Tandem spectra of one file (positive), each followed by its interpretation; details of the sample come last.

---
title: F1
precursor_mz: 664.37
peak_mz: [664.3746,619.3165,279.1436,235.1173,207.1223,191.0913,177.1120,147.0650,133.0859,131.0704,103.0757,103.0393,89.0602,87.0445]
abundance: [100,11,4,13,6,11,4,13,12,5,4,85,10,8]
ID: Low-mass fragments fit 133.0859 C6H13O3+, 131.0704 C6H11O3+, 103.0757 C5H11O2+, 103.0393 C4H7O3+, 89.0602 C4H9O2+, 87.0445 C4H7O2+. No confident formula. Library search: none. RT = 3.5 min

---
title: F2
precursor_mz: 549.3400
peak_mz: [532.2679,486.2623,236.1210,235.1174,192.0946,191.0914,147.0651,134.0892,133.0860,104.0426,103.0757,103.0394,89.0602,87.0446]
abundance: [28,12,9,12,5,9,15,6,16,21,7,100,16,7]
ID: Low-mass fragments fit 147.0651 C6H11O4+, 133.0860 C6H13O3+, 103.0757 C5H11O2+, 103.0394 C4H7O3+, 89.0602 C4H9O2+, 87.0446 C4H7O2+. Often a marker: 133.0860 (polyethylene glycol unit), 89.0602 (polyethylene glycol unit); isomers are possible. No confident formula. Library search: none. RT = 3.3 min

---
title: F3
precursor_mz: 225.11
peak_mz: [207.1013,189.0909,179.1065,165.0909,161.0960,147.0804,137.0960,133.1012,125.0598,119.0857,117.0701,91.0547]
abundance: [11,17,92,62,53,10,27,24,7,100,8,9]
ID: No confident formula. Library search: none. RT = 3.3 min

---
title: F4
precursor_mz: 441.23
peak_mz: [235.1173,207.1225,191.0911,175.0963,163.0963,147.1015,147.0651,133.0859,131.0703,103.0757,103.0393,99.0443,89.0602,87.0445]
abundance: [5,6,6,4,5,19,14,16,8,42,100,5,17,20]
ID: Low-mass fragments fit 147.1015 C7H15O3+, 147.0651 C6H11O4+, 133.0859 C6H13O3+, 131.0703 C6H11O3+, 103.0757 C5H11O2+, 103.0393 C4H7O3+, 99.0443 C5H7O2+, 89.0602 C4H9O2+, 87.0445 C4H7O2+. Often a marker: 133.0859 (polyethylene glycol unit), 89.0602 (polyethylene glycol unit); isomers are possible. No confident formula. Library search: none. RT = 3.2 min

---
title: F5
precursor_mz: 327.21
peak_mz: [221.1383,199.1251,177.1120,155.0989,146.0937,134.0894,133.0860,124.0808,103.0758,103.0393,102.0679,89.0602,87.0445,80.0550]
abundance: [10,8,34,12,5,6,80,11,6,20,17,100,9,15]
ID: Low-mass fragments fit 103.0758 C5H11O2+, 103.0393 C4H7O3+, 89.0602 C4H9O2+, 87.0445 C4H7O2+. Often a marker: 89.0602 (polyethylene glycol unit); isomers are possible. No confident formula. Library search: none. RT = 3.5 min

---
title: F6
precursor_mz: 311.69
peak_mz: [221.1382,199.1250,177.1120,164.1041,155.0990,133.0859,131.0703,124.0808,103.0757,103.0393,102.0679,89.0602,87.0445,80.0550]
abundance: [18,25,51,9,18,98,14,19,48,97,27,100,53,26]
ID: Low-mass fragments fit 103.0757 C5H11O2+, 103.0393 C4H7O3+, 89.0602 C4H9O2+, 87.0445 C4H7O2+. Often a marker: 89.0602 (polyethylene glycol unit); isomers are possible. No confident formula. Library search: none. RT = 3.4 min

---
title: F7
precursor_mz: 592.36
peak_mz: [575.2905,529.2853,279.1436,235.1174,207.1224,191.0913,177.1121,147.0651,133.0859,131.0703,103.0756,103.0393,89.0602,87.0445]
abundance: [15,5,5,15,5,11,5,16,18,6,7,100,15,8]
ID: Likely HO-PEG13-OH, OCCOCCOCCOCCOCCOCCOCCOCCOCCOCCOCCOCCOCCO (C26H54O14, [M+H]+). What was isolated is the M+1 isotope of that ion. RT = 3.4 min

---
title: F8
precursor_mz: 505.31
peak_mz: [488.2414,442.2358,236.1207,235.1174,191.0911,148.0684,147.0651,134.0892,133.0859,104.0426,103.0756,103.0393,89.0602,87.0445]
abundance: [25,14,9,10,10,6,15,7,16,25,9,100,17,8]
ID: Low-mass fragments fit 133.0859 C6H13O3+, 103.0756 C5H11O2+, 103.0393 C4H7O3+, 89.0602 C4H9O2+, 87.0445 C4H7O2+. Often a marker: 133.0859 (polyethylene glycol unit), 89.0602 (polyethylene glycol unit); isomers are possible. No confident formula. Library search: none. RT = 3.2 min

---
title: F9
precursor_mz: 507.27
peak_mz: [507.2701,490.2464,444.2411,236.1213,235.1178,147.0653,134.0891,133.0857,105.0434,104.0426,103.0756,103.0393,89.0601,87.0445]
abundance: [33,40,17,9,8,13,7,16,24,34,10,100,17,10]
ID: Low-mass fragments fit 147.0653 C6H11O4+, 133.0857 C6H13O3+, 103.0756 C5H11O2+, 103.0393 C4H7O3+, 89.0601 C4H9O2+, 87.0445 C4H7O2+. Often a marker: 133.0857 (polyethylene glycol unit), 89.0601 (polyethylene glycol unit); isomers are possible. No confident formula. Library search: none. RT = 3.2 min

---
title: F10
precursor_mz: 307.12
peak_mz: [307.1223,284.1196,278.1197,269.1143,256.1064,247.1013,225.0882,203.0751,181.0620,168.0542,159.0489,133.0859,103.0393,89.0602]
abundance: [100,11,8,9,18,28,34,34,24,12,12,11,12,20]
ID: Low-mass fragments fit 133.0859 C6H13O3+, 103.0393 C4H7O3+, 89.0602 C4H9O2+. Often a marker: 133.0859 (polyethylene glycol unit), 89.0602 (polyethylene glycol unit); isomers are possible. No confident formula. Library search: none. RT = 3.4 min

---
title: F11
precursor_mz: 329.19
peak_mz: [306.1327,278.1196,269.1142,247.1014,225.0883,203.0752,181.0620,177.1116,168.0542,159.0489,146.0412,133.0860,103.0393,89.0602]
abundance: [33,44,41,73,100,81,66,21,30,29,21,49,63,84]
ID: Low-mass fragments fit 133.0860 C6H13O3+, 103.0393 C4H7O3+, 89.0602 C4H9O2+. Often a marker: 133.0860 (polyethylene glycol unit), 89.0602 (polyethylene glycol unit); isomers are possible. No confident formula. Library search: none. RT = 3.5 min

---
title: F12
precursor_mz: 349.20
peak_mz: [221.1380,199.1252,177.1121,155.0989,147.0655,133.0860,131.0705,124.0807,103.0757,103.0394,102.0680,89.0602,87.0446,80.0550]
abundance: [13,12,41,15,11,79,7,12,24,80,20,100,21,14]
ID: Low-mass fragments fit 147.0655 C6H11O4+, 133.0860 C6H13O3+, 131.0705 C6H11O3+, 103.0757 C5H11O2+, 103.0394 C4H7O3+, 89.0602 C4H9O2+, 87.0446 C4H7O2+. Often a marker: 133.0860 (polyethylene glycol unit), 89.0602 (polyethylene glycol unit); isomers are possible. No confident formula. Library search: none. RT = 3.5 min

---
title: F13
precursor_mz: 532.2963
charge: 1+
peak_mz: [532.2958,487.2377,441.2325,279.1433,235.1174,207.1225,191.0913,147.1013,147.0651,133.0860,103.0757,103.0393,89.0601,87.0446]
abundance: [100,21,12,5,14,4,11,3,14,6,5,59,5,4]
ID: Low-mass fragments fit 147.1013 C7H15O3+, 147.0651 C6H11O4+, 133.0860 C6H13O3+, 103.0757 C5H11O2+, 103.0393 C4H7O3+, 89.0601 C4H9O2+, 87.0446 C4H7O2+. No confident formula. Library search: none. RT = 3.2 min

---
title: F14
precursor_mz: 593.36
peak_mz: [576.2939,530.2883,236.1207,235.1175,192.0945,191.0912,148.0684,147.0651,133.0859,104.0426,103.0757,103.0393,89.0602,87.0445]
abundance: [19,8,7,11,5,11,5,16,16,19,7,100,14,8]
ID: Low-mass fragments fit 133.0859 C6H13O3+, 103.0757 C5H11O2+, 103.0393 C4H7O3+, 89.0602 C4H9O2+, 87.0445 C4H7O2+. Often a marker: 133.0859 (polyethylene glycol unit); isomers are possible. No confident formula. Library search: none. RT = 3.4 min

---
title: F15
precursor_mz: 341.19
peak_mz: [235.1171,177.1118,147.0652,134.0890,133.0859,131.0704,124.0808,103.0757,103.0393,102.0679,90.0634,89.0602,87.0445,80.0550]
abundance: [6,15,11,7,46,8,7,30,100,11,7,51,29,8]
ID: Low-mass fragments fit 147.0652 C6H11O4+, 133.0859 C6H13O3+, 131.0704 C6H11O3+, 103.0757 C5H11O2+, 103.0393 C4H7O3+, 89.0602 C4H9O2+, 87.0445 C4H7O2+. Often a marker: 133.0859 (polyethylene glycol unit), 89.0602 (polyethylene glycol unit); isomers are possible. No confident formula. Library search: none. RT = 3.5 min

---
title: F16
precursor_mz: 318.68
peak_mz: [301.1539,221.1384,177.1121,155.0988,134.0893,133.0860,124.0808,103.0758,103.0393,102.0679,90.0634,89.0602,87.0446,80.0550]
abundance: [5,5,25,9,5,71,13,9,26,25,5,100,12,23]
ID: Low-mass fragments fit 103.0758 C5H11O2+, 103.0393 C4H7O3+, 89.0602 C4H9O2+, 87.0446 C4H7O2+. Often a marker: 89.0602 (polyethylene glycol unit); isomers are possible. No confident formula. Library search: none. RT = 3.5 min

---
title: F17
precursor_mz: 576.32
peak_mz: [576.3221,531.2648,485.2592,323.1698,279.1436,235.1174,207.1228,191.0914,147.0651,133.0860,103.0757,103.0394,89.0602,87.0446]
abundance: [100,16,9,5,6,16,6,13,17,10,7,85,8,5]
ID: Low-mass fragments fit 147.0651 C6H11O4+, 133.0860 C6H13O3+, 103.0757 C5H11O2+, 103.0394 C4H7O3+, 89.0602 C4H9O2+, 87.0446 C4H7O2+. No confident formula. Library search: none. RT = 3.3 min

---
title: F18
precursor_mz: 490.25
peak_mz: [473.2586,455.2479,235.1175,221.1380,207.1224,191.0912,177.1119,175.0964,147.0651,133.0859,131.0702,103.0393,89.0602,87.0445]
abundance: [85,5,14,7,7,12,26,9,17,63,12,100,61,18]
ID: Low-mass fragments fit 133.0859 C6H13O3+, 131.0702 C6H11O3+, 103.0393 C4H7O3+, 89.0602 C4H9O2+, 87.0445 C4H7O2+. Often a marker: 133.0859 (polyethylene glycol unit), 89.0602 (polyethylene glycol unit); isomers are possible. No confident formula. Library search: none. RT = 3.2 min

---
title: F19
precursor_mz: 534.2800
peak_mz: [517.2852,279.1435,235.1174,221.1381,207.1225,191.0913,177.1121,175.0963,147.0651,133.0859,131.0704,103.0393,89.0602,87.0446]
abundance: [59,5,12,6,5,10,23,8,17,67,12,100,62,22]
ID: Low-mass fragments fit 147.0651 C6H11O4+, 133.0859 C6H13O3+, 131.0704 C6H11O3+, 103.0393 C4H7O3+, 89.0602 C4H9O2+, 87.0446 C4H7O2+. Often a marker: 133.0859 (polyethylene glycol unit), 89.0602 (polyethylene glycol unit); isomers are possible. No confident formula. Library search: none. RT = 3.3 min

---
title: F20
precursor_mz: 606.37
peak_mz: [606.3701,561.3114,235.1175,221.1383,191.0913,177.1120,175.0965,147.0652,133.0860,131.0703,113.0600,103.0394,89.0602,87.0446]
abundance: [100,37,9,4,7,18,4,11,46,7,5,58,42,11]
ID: Low-mass fragments fit 147.0652 C6H11O4+, 133.0860 C6H13O3+, 131.0703 C6H11O3+, 113.0600 C6H9O2+, 103.0394 C4H7O3+, 89.0602 C4H9O2+, 87.0446 C4H7O2+. Often a marker: 133.0860 (polyethylene glycol unit), 89.0602 (polyethylene glycol unit); isomers are possible. No confident formula. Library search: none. RT = 3.4 min

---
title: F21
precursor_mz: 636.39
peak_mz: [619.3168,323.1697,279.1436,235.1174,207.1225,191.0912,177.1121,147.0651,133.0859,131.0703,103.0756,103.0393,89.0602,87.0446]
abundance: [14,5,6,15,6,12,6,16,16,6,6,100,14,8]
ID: Low-mass fragments fit 133.0859 C6H13O3+, 131.0703 C6H11O3+, 103.0756 C5H11O2+, 103.0393 C4H7O3+, 89.0602 C4H9O2+, 87.0446 C4H7O2+. Often a marker: 133.0859 (polyethylene glycol unit); isomers are possible. No confident formula. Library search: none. RT = 3.5 min

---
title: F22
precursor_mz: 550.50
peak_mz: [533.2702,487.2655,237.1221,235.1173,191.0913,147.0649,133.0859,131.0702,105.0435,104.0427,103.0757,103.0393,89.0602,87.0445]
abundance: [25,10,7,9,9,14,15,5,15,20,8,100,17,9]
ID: Low-mass fragments fit 133.0859 C6H13O3+, 131.0702 C6H11O3+, 103.0757 C5H11O2+, 103.0393 C4H7O3+, 89.0602 C4H9O2+, 87.0445 C4H7O2+. Often a marker: 89.0602 (polyethylene glycol unit); isomers are possible. No confident formula. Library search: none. RT = 3.4 min

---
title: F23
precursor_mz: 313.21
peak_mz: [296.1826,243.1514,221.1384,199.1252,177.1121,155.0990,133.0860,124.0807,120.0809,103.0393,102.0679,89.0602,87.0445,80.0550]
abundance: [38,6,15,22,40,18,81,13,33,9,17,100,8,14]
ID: Low-mass fragments fit 133.0860 C6H13O3+, 103.0393 C4H7O3+, 89.0602 C4H9O2+, 87.0445 C4H7O2+. Often a marker: 133.0860 (polyethylene glycol unit), 89.0602 (polyethylene glycol unit); isomers are possible. No confident formula. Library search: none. RT = 3.4 min

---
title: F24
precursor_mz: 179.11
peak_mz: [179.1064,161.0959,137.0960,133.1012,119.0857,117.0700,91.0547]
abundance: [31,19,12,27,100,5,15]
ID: No confident formula. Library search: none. RT = 3.3 min

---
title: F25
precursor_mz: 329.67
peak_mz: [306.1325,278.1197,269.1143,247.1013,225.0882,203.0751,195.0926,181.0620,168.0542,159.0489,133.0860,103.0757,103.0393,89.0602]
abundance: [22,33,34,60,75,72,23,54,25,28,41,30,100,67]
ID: Low-mass fragments fit 103.0757 C5H11O2+, 103.0393 C4H7O3+, 89.0602 C4H9O2+. Often a marker: 89.0602 (polyethylene glycol unit); isomers are possible. No confident formula. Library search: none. RT = 3.5 min

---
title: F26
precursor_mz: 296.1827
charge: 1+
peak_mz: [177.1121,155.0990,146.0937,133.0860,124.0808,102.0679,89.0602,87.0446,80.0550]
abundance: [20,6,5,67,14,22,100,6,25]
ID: Low-mass fragments fit 133.0860 C6H13O3+, 89.0602 C4H9O2+, 87.0446 C4H7O2+. Often a marker: 133.0860 (polyethylene glycol unit), 89.0602 (polyethylene glycol unit); isomers are possible. No confident formula. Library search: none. RT = 3.4 min

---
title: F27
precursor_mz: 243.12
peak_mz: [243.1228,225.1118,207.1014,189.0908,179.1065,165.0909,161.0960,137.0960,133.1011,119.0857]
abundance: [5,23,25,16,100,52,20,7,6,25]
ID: Low-mass fragments fit 133.1011 C10H13+, 119.0857 C9H11+. No confident formula. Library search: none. RT = 3.3 min

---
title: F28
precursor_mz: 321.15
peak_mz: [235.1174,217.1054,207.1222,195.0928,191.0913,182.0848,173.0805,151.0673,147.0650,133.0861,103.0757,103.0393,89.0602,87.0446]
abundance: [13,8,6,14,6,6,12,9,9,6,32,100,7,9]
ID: Low-mass fragments fit 133.0861 C6H13O3+, 103.0757 C5H11O2+, 103.0393 C4H7O3+, 89.0602 C4H9O2+, 87.0446 C4H7O2+. No confident formula. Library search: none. RT = 3.5 min

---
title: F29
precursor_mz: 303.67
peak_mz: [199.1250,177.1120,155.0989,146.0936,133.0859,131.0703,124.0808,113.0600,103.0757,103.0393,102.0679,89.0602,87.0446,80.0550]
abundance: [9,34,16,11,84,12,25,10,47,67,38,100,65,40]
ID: Low-mass fragments fit 103.0757 C5H11O2+, 103.0393 C4H7O3+, 89.0602 C4H9O2+, 87.0446 C4H7O2+. Often a marker: 89.0602 (polyethylene glycol unit); isomers are possible. No confident formula. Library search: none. RT = 3.4 min

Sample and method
Organism or sample type: Homo sapiens
MS platform: Q Exactive
Study design: Fecal samples from participants of a citizen-science gut microbiome project (American Gut and UK gut) were analysed by mass spectrometry.
Method: Q Exactive
Material: feces
Title: AMG SeedGrant
